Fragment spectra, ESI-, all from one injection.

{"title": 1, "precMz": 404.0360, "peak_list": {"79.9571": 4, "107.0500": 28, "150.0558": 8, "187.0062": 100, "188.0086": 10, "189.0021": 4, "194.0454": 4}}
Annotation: Formula candidates: C17H14N3O5S2- (100% of fragment height). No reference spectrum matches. Elutes at 179 s. Collision energy 15.

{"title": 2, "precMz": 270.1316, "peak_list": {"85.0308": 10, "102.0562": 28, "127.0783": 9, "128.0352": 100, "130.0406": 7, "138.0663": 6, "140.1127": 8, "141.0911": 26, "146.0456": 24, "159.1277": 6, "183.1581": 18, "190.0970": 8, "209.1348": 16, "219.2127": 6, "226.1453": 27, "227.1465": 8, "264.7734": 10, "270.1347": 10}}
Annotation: No formula scored well. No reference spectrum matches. Elutes at 360 s. Collision energy 15.

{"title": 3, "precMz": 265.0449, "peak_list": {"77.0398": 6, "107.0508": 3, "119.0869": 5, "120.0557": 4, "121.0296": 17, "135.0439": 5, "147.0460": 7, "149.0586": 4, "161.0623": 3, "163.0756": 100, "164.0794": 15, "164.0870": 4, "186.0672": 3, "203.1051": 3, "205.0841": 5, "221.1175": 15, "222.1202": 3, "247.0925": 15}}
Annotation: Formula candidates: C14H11ClFO2- (55% of fragment height). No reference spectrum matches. Elutes at 251 s. Collision energy 15.

{"title": 4, "precMz": 217.0155, "peak_list": {"122.0358": 25, "137.0602": [100, "C8H9O2-"], "138.0636": 8}}
Annotation: Likely formula C8H10O5S ([M-H]-, ion C8H9O5S-). This scan alone may not settle the call. Elutes at 243 s. Collision energy 15.
Ranked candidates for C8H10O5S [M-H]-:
- 14% (5-ethyl-2-hydroxyphenyl)oxidanesulfonic acid, CCc1ccc(O)c(OS(=O)(=O)O)c1
- 7% 2-methoxy-4-methylphenol sulfate, COc1cc(C)ccc1OS(=O)(=O)O
- 79% something else

{"title": 5, "precMz": 198.0399, "peak_list": {"67.0190": 3, "72.0098": [4, "C2H2NO2-"], "89.8741": 3, "96.0460": [5, "C5H6NO-"], "131.0822": 3, "137.0251": [100, "C7H5O3-"], "138.0226": 3, "138.0287": 9, "152.1227": 3, "164.9599": 3}}
Annotation: Likely formula C8H9NO5 ([M-H]-, ion C8H8NO5-). Elutes at 88 s. Collision energy 15.

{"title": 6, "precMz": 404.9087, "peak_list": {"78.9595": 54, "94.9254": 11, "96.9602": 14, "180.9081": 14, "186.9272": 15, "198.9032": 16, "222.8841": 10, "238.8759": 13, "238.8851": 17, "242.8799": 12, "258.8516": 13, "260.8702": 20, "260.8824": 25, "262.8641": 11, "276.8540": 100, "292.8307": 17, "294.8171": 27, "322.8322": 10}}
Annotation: Precursor loses C6H10O4 to 258.8516. No formula scored well. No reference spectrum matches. Elutes at 40 s. Collision energy 15.

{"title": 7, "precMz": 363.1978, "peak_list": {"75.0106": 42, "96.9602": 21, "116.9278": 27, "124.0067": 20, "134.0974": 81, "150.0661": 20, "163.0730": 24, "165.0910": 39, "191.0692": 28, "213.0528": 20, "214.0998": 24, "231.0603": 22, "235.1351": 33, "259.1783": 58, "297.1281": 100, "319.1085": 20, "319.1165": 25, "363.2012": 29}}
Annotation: No formula scored well. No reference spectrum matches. Elutes at 365 s. Collision energy 15.

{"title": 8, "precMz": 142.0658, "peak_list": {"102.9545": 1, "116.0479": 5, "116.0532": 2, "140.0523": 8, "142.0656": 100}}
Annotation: Composition C10H8N-; not identified further. This scan alone may not settle the call. Elutes at 224 s. Collision energy 15.

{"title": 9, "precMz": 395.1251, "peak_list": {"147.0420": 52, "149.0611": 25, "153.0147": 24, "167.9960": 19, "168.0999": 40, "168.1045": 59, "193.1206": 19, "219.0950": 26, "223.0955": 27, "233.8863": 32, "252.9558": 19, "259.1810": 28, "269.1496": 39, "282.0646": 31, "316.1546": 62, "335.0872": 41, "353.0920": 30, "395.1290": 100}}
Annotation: Precursor loses C6H8O6 to 219.0950. No formula scored well. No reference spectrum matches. Elutes at 265 s. Collision energy 15.

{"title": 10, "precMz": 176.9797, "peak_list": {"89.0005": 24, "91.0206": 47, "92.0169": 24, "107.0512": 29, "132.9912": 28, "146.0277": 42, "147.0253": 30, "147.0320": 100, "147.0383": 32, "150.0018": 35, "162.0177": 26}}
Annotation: Precursor loses CO2 to 132.9912. No formula scored well. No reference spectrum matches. Elutes at 109 s. Collision energy 15.

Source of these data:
MS platform: Waters SYNAPT G2-S
